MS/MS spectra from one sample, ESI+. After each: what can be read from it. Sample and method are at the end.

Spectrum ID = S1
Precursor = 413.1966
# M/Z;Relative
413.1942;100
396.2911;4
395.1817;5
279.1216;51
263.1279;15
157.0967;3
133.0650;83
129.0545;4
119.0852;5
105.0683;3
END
Assigned ions: 279.1216 C15H19O5+, 263.1279 C15H19O4+, 133.0650 C9H9O+, 119.0852 C9H11+. Ion C24H29O6+, likely [M+H]+ of C24H28O6; structure open. RT 0.8 min.

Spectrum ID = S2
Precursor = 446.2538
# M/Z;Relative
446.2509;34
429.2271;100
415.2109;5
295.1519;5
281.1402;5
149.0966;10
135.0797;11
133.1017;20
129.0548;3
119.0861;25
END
Neutral losses: NH3 to 429.2271. Ion formula probably C25H36NO6+. This ion alone may not settle the call. RT 0.8 min.

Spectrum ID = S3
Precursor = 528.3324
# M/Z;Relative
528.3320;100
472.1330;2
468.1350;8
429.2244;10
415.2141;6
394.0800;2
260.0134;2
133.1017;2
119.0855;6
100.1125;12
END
Fragments with one fitting formula: 133.1017 C10H13+, 119.0855 C9H11+, 100.1125 C6H14N+. RT 0.8 min.

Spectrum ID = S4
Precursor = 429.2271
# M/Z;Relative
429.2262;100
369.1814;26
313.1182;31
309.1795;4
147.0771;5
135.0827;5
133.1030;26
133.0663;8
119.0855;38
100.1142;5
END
Fragments with one fitting formula: 119.0855 C9H11+. RT 0.9 min.

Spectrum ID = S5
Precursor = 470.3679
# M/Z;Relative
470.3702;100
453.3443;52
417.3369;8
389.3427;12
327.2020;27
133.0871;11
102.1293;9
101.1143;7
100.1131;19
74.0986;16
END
Ion formula probably C23H52NO8+. RT 0.9 min.

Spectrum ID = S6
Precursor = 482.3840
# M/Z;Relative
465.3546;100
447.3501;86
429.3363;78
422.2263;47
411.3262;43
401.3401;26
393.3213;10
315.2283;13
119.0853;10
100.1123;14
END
Ion formula probably C28H52NO5+. This ion alone may not settle the call. RT 0.9 min.

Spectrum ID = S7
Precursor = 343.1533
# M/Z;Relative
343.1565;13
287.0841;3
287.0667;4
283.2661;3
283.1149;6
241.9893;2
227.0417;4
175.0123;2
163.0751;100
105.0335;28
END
Ion formula probably C20H23O5+. This ion alone may not settle the call. RT 0.9 min.

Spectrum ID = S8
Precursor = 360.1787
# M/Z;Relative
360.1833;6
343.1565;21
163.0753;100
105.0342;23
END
Peaks explained: 163.0753 C10H11O2+, 105.0342 C7H5O+. [M+NH4]+ of C20H22O5; a weak lead is Di(propylene glycol) dibenzoate, CC(COCC(C)OC(=O)c1ccccc1)OC(=O)c1ccccc1 or something close to it. RT 0.9 min.
Structure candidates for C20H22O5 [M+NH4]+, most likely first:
  Di(propylene glycol) dibenzoate, CC(COCC(C)OC(=O)c1ccccc1)OC(=O)c1ccccc1: 40%
  3-(3-benzoyloxypropoxy)propyl benzoate, O=C(OCCCOCCCOC(=O)c1ccccc1)c1ccccc1: 8%
  2-(2-benzoyloxypropoxy)propyl benzoate, CC(COC(=O)c1ccccc1)OCC(C)OC(=O)c1ccccc1: 4%
  2-(1-benzoyloxypropan-2-yloxy)propyl benzoate, CC(COC(=O)c1ccccc1)OC(C)COC(=O)c1ccccc1: 3%
  not listed: 45%

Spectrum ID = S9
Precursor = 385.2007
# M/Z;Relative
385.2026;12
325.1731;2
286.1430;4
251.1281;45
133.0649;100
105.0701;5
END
Ion C23H29O5+, likely [M+H]+ of C23H28O5; structure open. RT 0.9 min.

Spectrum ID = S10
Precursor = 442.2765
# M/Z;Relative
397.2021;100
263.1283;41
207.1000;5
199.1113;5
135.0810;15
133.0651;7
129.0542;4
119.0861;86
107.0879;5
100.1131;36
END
Fragments with one fitting formula: 135.0810 C9H11O+, 119.0861 C9H11+, 100.1131 C6H14N+. RT 0.9 min.

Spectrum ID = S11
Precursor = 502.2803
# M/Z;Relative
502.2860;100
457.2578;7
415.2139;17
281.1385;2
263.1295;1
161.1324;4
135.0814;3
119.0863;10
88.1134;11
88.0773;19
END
Neutral losses: CH3NO to 457.2578. Fragments with one fitting formula: 161.1324 C12H17+, 135.0814 C9H11O+, 119.0863 C9H11+. RT 0.9 min.

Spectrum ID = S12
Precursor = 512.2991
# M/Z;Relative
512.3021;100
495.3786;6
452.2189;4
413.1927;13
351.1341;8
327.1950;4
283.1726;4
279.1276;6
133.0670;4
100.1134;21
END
Unassigned. RT 0.9 min.

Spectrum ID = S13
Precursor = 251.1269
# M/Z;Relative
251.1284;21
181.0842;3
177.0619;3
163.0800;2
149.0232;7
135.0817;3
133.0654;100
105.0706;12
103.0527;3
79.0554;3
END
Ion C14H19O4+, likely [M+H]+ of C14H18O4; structure open. Class: Benzene and substituted derivatives. RT 0.9 min.

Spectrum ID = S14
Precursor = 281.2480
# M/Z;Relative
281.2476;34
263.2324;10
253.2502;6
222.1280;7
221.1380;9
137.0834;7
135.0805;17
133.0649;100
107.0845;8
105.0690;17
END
Ion formula C18H33O2+; adduct and structure open. This scan alone may not settle the call. RT 0.9 min.

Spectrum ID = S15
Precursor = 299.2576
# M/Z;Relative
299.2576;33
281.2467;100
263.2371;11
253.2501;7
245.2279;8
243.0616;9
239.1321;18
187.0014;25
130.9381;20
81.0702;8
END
Neutral losses: H2O to 281.2467, 2 H2O to 263.2371. Ion C18H35O3+, likely [M+H]+ of C18H34O3; structure open. This scan alone may not settle the call. RT 0.9 min.
Structure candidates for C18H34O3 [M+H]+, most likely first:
  10-Oxooctadecanoic acid, CCCCCCCCC(=O)CCCCCCCCC(=O)O: 10%
  12-Oxooctadecanoic acid, CCCCCCC(=O)CCCCCCCCCCC(=O)O: 6%
  4-Oxooctadecanoic acid, CCCCCCCCCCCCCCC(=O)CCC(=O)O: 3%
  not listed: 81%

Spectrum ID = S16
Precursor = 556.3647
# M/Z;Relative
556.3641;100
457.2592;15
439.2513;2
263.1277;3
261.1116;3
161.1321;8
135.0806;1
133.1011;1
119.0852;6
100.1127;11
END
Fragments with one fitting formula: 161.1321 C12H17+, 133.1011 C10H13+, 119.0852 C9H11+, 100.1127 C6H14N+. Formula candidates: C28H55NNaO6S+, score 0.10. RT 1.0 min.

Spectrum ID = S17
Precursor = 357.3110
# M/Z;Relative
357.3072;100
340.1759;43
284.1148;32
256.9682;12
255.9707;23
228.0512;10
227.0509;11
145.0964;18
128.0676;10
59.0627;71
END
Fragments with one fitting formula: 145.0964 C6H13N2O2+. RT 1.0 min.

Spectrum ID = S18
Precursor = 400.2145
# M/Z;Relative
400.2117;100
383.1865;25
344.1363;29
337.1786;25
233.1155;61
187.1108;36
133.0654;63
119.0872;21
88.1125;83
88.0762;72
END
Neutral losses: NH3 to 383.1865. Ion formula probably C23H30NO5+. This scan alone may not settle the call. RT 1.0 min.

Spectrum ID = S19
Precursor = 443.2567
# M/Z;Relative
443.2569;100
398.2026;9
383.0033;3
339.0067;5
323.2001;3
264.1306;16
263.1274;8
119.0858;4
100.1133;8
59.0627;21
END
Fragments with one fitting formula: 119.0858 C9H11+. RT 1.0 min.

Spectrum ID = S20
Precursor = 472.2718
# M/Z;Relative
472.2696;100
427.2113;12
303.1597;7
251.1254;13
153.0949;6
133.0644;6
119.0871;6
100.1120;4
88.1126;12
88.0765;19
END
Fragments with one fitting formula: 100.1120 C6H14N+, 88.1126 C5H14N+, 88.0765 C4H10NO+. RT 1.0 min.

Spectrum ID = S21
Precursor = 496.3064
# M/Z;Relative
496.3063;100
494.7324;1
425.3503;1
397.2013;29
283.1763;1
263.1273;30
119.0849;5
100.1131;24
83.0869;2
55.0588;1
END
Formula candidates: C30H42NO5+, score 0.75; C23H47NO8P+, score 0.10. Under C30H42NO5+: peaks explained: 397.2013 C24H29O5+, 263.1273 C15H19O4+, 100.1131 C6H14N+. RT 1.0 min.

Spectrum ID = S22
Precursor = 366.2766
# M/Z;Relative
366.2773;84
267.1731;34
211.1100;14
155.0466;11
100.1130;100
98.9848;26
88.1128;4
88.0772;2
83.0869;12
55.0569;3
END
Ion formula probably C18H41NO4P+. Class: Organic phosphoric acids and derivatives. RT 1.0 min.

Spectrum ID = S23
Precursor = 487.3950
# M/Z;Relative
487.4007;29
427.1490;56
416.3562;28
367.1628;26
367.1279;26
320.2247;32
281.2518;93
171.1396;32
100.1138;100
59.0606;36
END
Fragments with one fitting formula: 59.0606 C2H7N2+. RT 1.0 min.

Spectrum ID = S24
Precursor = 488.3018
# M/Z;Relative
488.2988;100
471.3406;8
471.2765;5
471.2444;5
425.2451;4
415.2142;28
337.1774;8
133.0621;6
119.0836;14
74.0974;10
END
Neutral losses: NH3 to 471.2765. Ion formula probably C28H42NO6+. This scan alone may not settle the call. RT 1.0 min.

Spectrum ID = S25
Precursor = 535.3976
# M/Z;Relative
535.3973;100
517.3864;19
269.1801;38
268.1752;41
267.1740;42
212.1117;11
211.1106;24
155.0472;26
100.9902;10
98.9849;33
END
Neutral losses: H2O to 517.3864. Ion formula probably C30H56NaO6+. RT 1.0 min.

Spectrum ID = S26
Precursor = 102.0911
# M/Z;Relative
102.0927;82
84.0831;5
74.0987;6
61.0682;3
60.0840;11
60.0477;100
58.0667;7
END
Ion formula probably C5H12NO+. RT 1.1 min.

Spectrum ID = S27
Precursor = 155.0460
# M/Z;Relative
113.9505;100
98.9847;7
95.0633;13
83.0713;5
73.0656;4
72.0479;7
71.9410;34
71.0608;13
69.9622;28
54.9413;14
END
Reads as inorganic or metal-containing ion. RT 1.1 min.

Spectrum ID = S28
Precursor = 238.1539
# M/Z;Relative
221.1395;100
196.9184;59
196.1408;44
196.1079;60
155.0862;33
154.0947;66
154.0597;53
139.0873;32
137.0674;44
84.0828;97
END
Neutral losses: C3H6 to 196.1079. Fragments with one fitting formula: 139.0873 C7H11N2O+. RT 1.1 min.

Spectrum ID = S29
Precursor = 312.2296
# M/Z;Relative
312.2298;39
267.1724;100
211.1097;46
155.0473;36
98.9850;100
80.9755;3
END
Neutral losses: C2H7N to 267.1724. Ion C14H35NO4P+, likely [M+NH4]+ of C14H31O4P; structure open. Class: Organic phosphoric acids and derivatives. RT 1.1 min.
Structure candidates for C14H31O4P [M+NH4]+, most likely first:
  dibutyl hexyl phosphate, CCCCCCOP(=O)(OCCCC)OCCCC: 11%
  butyl ethyl octyl phosphate, CCCCCCCCOP(=O)(OCC)OCCCC: 4%
  not listed: 85%

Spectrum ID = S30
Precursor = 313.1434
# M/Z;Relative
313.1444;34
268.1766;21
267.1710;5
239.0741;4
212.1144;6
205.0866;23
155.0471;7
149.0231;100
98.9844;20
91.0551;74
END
[M+H]+ of C19H20O4; probably Benzyl butyl phthalate, CCCCOC(=O)c1ccccc1C(=O)OCc1ccccc1 or a near isomer. RT 1.1 min.
Structure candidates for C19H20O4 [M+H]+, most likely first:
  Benzyl butyl phthalate, CCCCOC(=O)c1ccccc1C(=O)OCc1ccccc1: 89%
  not listed: 11%

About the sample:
Species: Homo sapiens
Study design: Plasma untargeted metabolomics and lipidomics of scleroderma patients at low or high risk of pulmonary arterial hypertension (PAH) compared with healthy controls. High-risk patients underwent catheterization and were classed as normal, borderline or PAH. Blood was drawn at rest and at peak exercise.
Run details: treatment: rest; method: reversed-phase LC-MS, positive mode, QTOF; clinical group: scleroderma, low risk of PAH; material: plasma
Title: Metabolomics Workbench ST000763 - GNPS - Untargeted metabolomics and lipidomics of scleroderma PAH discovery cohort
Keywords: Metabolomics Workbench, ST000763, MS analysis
